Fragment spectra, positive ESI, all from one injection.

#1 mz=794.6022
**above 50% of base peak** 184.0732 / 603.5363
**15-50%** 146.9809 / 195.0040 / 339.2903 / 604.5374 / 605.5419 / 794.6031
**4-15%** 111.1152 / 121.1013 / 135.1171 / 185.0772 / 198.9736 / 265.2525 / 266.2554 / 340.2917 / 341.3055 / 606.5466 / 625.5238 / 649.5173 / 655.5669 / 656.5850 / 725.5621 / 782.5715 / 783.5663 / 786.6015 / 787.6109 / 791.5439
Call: C46H85NO7P+; most likely C46H84NO7P as [M+H]+. No structure assigned. Likely class: Glycerophospholipids. A better scan would help confirm this. Estimated probability 0.79. Observed at 13.0 min.
Peaks: m/z 111.1152 C8H15+; m/z 121.1013 C9H13+; m/z 135.1171 C10H15+; m/z 195.0040 C5H8O6P+; m/z 265.2525 C18H33O+; m/z 339.2903 C21H39O3+; m/z 341.3055 C21H41O3+; m/z 603.5363 C39H71O4+; m/z 655.5669 C43H75O4+; m/z 794.6031 precursor

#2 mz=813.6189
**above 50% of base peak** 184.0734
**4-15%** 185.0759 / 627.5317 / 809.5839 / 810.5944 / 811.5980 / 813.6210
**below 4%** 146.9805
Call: Likely the lipid PC 38:3 (C46H86NO8P, [M+H]+). The selected precursor is its M+1 isotope peak. Estimated probability 0.77. Observed at 13.0 min.

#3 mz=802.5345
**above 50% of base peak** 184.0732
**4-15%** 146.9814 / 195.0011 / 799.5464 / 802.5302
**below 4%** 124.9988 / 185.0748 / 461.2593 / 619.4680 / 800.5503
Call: Tentative composition C46H77NO8P+. A better scan would help confirm this. Estimated probability 0.77. Observed at 13.2 min.

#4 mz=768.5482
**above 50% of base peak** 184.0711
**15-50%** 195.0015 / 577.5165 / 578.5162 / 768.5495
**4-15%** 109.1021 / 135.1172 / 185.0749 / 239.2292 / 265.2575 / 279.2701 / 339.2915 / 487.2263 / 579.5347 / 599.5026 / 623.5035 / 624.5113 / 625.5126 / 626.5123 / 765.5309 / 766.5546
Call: Tentative composition C43H79NO8P+. A better scan would help confirm this. Estimated probability 0.66. Observed at 13.2 min.
Peaks: m/z 109.1021 C8H13+; m/z 135.1172 C10H15+; m/z 279.2701 C19H35O+; m/z 577.5165 C37H69O4+; m/z 578.5162 C36H68NO4+; m/z 579.5347 C37H71O4+; m/z 599.5026 C39H67O4+; m/z 624.5113 C37H71NO4P+; m/z 768.5495 precursor

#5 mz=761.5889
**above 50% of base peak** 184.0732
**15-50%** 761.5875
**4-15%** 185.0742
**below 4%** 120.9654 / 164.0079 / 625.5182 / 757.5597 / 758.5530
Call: Likely the lipid PC 34:1 (C42H82NO8P, [M+H]+). The selected precursor is its M+1 isotope peak. Estimated probability 0.81. Observed at 13.2 min.

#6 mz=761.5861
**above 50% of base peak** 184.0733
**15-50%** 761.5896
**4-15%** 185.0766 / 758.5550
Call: Likely the lipid PC 34:1 (C42H82NO8P, [M+H]+). The selected precursor is its M+1 isotope peak. Estimated probability 0.83. Observed at 13.3 min.

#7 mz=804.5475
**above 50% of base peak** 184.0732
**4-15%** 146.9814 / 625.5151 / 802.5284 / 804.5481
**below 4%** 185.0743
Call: Tentatively the lipid PC 38:7 (C46H78NO8P, [M+H]+). A better scan would help confirm this. Estimated probability 0.59. Observed at 13.3 min.

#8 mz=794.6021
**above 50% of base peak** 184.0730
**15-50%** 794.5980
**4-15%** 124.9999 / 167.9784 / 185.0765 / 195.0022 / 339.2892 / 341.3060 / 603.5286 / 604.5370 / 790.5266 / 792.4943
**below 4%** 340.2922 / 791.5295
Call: C46H85NO7P+; most likely C46H84NO7P as [M+H]+. No structure assigned. Estimated probability 0.96. Observed at 13.3 min.
Peaks: m/z 339.2892 C21H39O3+; m/z 341.3060 C21H41O3+; m/z 604.5370 C35H75NO4P+; m/z 794.5980 precursor

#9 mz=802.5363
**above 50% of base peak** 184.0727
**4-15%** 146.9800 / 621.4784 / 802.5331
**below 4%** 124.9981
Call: Tentative composition C46H77NO8P+. A better scan would help confirm this. Estimated probability 0.62. Observed at 13.3 min.

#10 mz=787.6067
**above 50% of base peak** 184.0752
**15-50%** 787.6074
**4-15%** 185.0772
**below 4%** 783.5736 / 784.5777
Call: Tentative composition C44H85NO8P+. The selected precursor is its M+1 isotope peak. Estimated probability 0.88. Observed at 13.4 min.

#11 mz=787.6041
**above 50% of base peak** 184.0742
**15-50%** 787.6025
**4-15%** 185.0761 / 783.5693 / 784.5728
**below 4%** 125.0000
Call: The ion is C44H85NO8P+. Likely class: Glycerophospholipids. The selected precursor is its M+1 isotope peak. Estimated probability 0.95. Observed at 13.4 min.

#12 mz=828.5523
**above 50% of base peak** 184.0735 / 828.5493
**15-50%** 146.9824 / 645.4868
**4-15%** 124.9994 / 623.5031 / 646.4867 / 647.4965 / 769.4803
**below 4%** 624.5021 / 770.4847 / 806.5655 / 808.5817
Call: Tentative composition C46H80NNaO8P+. Estimated probability 0.89. Observed at 13.4 min.
Peaks: m/z 769.4803 C43H71NaO8P+ (C3H9N lost); m/z 828.5493 precursor

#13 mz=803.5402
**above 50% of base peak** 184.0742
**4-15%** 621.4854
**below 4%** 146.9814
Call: Tentatively the lipid PC 38:8 (C46H76NO8P, [M+H]+). The selected precursor is its M+1 isotope peak. Estimated probability 0.65. Observed at 13.5 min.

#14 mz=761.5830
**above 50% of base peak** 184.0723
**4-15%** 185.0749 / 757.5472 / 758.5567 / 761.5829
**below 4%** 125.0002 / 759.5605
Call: Tentatively the lipid PC 34:1 (C42H82NO8P, [M+H]+). The selected precursor is its M+1 isotope peak. Estimated probability 0.64. Observed at 13.5 min.

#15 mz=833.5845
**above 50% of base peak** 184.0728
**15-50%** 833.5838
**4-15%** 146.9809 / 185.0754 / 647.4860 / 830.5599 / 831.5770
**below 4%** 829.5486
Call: Tentatively the lipid PC 40:7 (C48H82NO8P, [M+H]+). The selected precursor is its M+1 isotope peak. Estimated probability 0.68. Observed at 13.5 min.

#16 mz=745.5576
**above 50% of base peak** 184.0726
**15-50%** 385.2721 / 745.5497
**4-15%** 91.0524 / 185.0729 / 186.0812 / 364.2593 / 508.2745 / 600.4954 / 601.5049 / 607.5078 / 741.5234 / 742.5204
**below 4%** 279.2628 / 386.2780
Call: Tentative composition C41H79NO8P+. Observed at 13.5 min.

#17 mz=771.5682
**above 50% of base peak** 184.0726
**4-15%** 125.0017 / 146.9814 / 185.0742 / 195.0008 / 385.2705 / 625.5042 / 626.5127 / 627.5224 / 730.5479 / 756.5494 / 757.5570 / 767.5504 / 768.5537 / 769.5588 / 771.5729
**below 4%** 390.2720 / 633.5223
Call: C42H80N2O8P+; most likely C42H76NO8P as [M+NH4]+. No structure assigned. Estimated probability 0.89. Observed at 13.6 min.
Peaks: m/z 625.5042 C36H70N2O4P+

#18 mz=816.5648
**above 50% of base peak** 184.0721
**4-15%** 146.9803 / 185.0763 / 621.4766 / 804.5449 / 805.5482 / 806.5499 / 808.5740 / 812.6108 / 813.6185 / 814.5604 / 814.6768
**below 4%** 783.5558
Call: Tentatively the lipid PC 36:3;O2 (C44H82NO10P, [M+H]+). Estimated probability 0.57. Observed at 13.6 min.

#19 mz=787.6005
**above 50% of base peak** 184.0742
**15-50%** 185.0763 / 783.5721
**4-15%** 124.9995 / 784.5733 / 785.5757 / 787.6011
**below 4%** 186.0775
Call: Tentative composition C44H85NO8P+. The selected precursor is its M+1 isotope peak. Estimated probability 0.79. Observed at 13.6 min.

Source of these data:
Sample origin: Homo sapiens
Acquired on: maXis
Material: lung tissue
Extract: ethyl acetate:methanol:water 2:2:1
Clinical group: cystic fibrosis
Title: Cystic Fibrosis Human lung tissue
